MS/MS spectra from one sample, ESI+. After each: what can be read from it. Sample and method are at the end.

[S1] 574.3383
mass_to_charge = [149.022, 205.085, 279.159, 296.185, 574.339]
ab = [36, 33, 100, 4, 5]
assignment = ["C8H5O3+", "C12H13O3+", "C16H23O4+", "C16H26NO4+", "precursor"]
ID: Ion formula probably C32H48NO8+. This ion alone may not settle the call. Retention time: 3.3 min.

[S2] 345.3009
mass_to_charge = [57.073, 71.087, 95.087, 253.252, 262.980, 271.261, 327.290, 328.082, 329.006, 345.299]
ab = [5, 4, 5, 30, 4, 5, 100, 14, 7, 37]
assignment = ["", "", "", "C17H33O+ loss of C3H8O3", "", "C17H35O2+ loss of C3H6O2", "C20H39O3+ loss of H2O", "", "", "precursor"]
ID: A weak lead: MG 17:0, C20H40O4, [M+H]+. Retention time: 3.3 min.

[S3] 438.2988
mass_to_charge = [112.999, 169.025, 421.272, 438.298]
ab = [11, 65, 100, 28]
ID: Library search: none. Ranked ion formulas (unconfirmed): C21H45NO6P+ 0.71; C26H41NNaO3+ 0.19. Assuming C21H45NO6P+: fragments: 421.272 C21H42O6P+, 169.025 C4H10O5P+, 112.999 CH6O4P+. Losses from the precursor: NH3 to 421.272. Retention time: 3.3 min.

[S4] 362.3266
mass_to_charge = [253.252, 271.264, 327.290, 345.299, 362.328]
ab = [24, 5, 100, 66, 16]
assignment = ["C17H33O+", "C17H35O2+ loss of C3H9NO2", "C20H39O3+ loss of H2O + NH3", "C20H41O4+ loss of NH3", "precursor"]
ID: Likely the lipid MG 17:0 (C20H40O4, [M+NH4]+). Retention time: 3.4 min.

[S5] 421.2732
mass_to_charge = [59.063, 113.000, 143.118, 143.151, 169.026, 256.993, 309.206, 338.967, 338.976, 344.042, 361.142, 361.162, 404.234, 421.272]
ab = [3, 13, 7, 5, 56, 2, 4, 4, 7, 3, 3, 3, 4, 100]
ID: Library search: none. Ranked ion formulas (unconfirmed): C21H42O6P+ 0.09. Retention time: 3.4 min.

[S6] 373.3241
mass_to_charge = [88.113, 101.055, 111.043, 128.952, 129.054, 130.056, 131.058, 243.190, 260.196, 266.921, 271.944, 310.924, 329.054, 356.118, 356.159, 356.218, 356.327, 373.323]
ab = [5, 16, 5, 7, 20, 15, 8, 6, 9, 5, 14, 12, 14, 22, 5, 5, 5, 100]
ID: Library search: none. Formula: undetermined. Fragments with one fitting formula: 88.113 C5H14N+. Retention time: 3.5 min.

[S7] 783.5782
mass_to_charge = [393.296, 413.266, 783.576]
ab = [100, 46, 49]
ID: Ion C46H80NaO8+, likely [M+Na]+ of C46H80O8; structure open. Retention time: 3.5 min.

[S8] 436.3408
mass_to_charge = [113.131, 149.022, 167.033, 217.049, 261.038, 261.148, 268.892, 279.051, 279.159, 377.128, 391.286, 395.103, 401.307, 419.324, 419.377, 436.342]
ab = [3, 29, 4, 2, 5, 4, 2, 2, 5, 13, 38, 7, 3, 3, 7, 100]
assignment = ["C8H17+", "C8H5O3+", "C8H7O4+", "", "", "", "", "", "C16H23O4+", "", "C24H39O4+ loss of C2H7N", "", "C26H41O3+ loss of H2O + NH3", "", "", "precursor"]
ID: Ion C26H46NO4+, likely [M+NH4]+ of C26H42O4; structure open. This scan alone may not settle the call. Retention time: 3.5 min.

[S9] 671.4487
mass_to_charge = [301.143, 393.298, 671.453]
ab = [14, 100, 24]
assignment = ["C18H21O4+", "", "precursor"]
ID: Ion formula probably C38H64NaO8+. Retention time: 3.6 min.

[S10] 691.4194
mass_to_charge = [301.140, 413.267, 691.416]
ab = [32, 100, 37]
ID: The ion is C40H60NaO8+. This scan alone may not settle the call. Retention time: 3.6 min.

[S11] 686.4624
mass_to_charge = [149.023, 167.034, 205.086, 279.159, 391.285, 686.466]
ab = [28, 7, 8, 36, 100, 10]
assignment = ["C8H5O3+", "C8H7O4+", "C12H13O3+", "C16H23O4+", "C24H39O4+", "precursor"]
ID: Ion formula probably C40H64NO8+. This ion alone may not settle the call. Retention time: 3.7 min.

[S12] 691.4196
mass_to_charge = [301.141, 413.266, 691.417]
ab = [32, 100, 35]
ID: The ion is C40H60NaO8+. This scan alone may not settle the call. Retention time: 3.8 min.

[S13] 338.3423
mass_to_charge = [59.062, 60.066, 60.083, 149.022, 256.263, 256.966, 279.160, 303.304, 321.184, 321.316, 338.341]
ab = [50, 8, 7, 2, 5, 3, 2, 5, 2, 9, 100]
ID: Ion formula probably C22H44NO+. Retention time: 4.1 min.

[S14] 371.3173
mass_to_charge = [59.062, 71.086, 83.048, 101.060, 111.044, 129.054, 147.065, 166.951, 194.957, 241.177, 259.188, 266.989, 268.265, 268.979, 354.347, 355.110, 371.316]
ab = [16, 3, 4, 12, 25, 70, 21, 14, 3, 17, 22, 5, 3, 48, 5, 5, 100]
assignment = ["", "C5H11+", "C5H7O+", "C5H9O2+", "C6H7O2+", "C6H9O3+", "C6H11O4+", "", "", "C14H25O3+", "C14H27O4+", "", "", "", "", "", "precursor"]
ID: [M+H]+ of C22H42O4; best candidate, uncertain: Di(2-ethylhexyl) adipate, CCCCC(CC)COC(=O)CCCCC(=O)OCC(CC)CCCC. Likely class: Fatty Acyls. Retention time: 4.1 min.
Ranked candidates for C22H42O4 [M+H]+: Di(2-ethylhexyl) adipate, CCCCC(CC)COC(=O)CCCCC(=O)OCC(CC)CCCC 0.55; Dioctyl adipate, CCCCCCCCOC(=O)CCCCC(=O)OCCCCCCCC 0.12; bis(6-methylheptyl) hexanedioate, CC(C)CCCCCOC(=O)CCCCC(=O)OCCCCCC(C)C 0.04; none of these 0.29

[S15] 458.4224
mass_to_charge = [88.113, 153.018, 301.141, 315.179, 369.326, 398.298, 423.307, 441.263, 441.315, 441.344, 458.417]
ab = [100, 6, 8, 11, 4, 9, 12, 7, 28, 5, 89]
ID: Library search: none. Ranked ion formulas (unconfirmed): C27H56NO4+ 0.23. Fragments with one fitting formula: 88.113 C5H14N+. Retention time: 4.1 min.

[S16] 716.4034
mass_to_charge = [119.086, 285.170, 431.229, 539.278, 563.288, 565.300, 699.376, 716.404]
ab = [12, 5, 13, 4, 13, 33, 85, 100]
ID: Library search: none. Ranked ion formulas (unconfirmed): C45H54N3O5+ 0.11; C36H62NO11S+ 0.09. Losses from the precursor: NH3 to 699.376. Fragments with one fitting formula: 119.086 C9H11+. Retention time: 4.3 min.

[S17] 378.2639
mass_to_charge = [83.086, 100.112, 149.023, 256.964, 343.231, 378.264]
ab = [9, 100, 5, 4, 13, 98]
assignment = ["C6H11+", "C6H14N+", "C8H5O3+", "", "", "precursor"]
ID: Ion C22H36NO4+, likely [M+H]+ of C22H35NO4; structure open. Likely class: Benzene and substituted derivatives. This scan alone may not settle the call. Retention time: 4.4 min.
Ranked candidates for C22H35NO4 [M+H]+: CCCCCCCCOC(=O)c1ccccc1C(=O)OCCN(CC)CC 0.14; none of these 0.86

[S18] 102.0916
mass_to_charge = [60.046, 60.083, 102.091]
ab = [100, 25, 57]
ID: Ion formula probably C5H12NO+. Retention time: 4.4 min.

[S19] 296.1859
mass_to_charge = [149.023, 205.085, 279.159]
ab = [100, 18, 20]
assignment = ["C8H5O3+", "", "C16H23O4+ loss of NH3"]
ID: [M+NH4]+ of C16H22O4; a weak lead is Dibutyl phthalate, CCCCOC(=O)c1ccccc1C(=O)OCCCC or something close to it. Retention time: 4.5 min.
Ranked candidates for C16H22O4 [M+NH4]+: Dibutyl phthalate, CCCCOC(=O)c1ccccc1C(=O)OCCCC 0.53; Diisobutyl phthalate, CC(C)COC(=O)c1ccccc1C(=O)OCC(C)C 0.03; none of these 0.44

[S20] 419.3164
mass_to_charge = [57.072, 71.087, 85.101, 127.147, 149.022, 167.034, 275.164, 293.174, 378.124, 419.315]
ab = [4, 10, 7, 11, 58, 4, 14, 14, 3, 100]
assignment = ["", "C5H11+", "C6H13+", "C9H19+", "C8H5O3+", "C8H7O4+", "C17H23O3+", "C17H25O4+", "", "precursor"]
ID: [M+H]+ of C26H42O4; probably Diisononyl phthalate, CC(C)CCCCCCOC(=O)c1ccccc1C(=O)OCCCCCCC(C)C or a near isomer. Likely class: Benzene and substituted derivatives. Retention time: 4.7 min.
Ranked candidates for C26H42O4 [M+H]+: Diisononyl phthalate, CC(C)CCCCCCOC(=O)c1ccccc1C(=O)OCCCCCCC(C)C 0.76; Bis(3,5,5-trimethylhexyl) phthalate, CC(CCOC(=O)c1ccccc1C(=O)OCCC(C)CC(C)(C)C)CC(C)(C)C 0.08; none of these 0.16

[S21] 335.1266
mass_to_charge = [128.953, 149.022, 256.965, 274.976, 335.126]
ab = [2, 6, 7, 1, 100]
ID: The ion is C19H20NaO4+. This ion alone may not settle the call. Retention time: 4.8 min.

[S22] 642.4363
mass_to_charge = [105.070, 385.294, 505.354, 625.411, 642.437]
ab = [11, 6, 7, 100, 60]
assignment = ["C8H9+", "C22H41O5+", "", "C38H57O7+ loss of NH3", "precursor"]
ID: Ion formula probably C38H60NO7+. Retention time: 5.0 min.
Ranked candidates for C38H56O7 [M+NH4]+: CCCCCCCCCCCCCCCC(=O)OCC(O)C1OC(c2ccc(C)cc2)OC2COC(c3ccc(C)cc3)OC21 (in silico) 0.10; none of these 0.90

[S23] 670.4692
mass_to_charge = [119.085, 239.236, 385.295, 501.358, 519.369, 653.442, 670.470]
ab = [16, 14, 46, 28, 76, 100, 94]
assignment = ["C9H11+", "C16H31O+", "C22H41O5+", "C31H49O5+", "C31H51O6+", "C40H61O7+ loss of NH3", "precursor"]
ID: Ion formula probably C40H64NO7+. Retention time: 5.2 min.

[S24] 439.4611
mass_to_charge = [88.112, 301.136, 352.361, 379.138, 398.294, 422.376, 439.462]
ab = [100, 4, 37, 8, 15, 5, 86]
assignment = ["C5H14N+", "", "", "", "", "", "precursor"]
ID: The ion is C28H59N2O+. This scan alone may not settle the call. Retention time: 5.3 min.

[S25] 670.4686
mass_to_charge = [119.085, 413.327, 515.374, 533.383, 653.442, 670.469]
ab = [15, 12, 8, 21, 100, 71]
assignment = ["C9H11+", "C24H45O5+", "C32H51O5+", "C32H53O6+", "C40H61O7+ loss of NH3", "precursor"]
ID: Ion C40H64NO7+, likely [M+NH4]+ of C40H60O7; structure open. Retention time: 5.5 min.
Ranked candidates for C40H60O7 [M+NH4]+: CCCCCCCCCCCCCCCCCC(=O)OCC(O)C1OC(c2ccc(C)cc2)OC2COC(c3ccc(C)cc3)OC21 0.30; CCCCCCCCCCCCCCCCCC(=O)OCC(O)C1OC(c2ccc(C)c(C)c2)OC2COC(c3ccccc3)OC21 (in silico) 0.03; CCCCCCCCCCCCCCCC(=O)OCC(O)C1OC(c2ccc(CC)cc2)OC2COC(c3ccc(CC)cc3)OC21 (in silico) 0.03; none of these 0.64

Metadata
Organism: Mus musculus
Run details: strain: C57BL/6; material: lipid standards; run type: standard
Study: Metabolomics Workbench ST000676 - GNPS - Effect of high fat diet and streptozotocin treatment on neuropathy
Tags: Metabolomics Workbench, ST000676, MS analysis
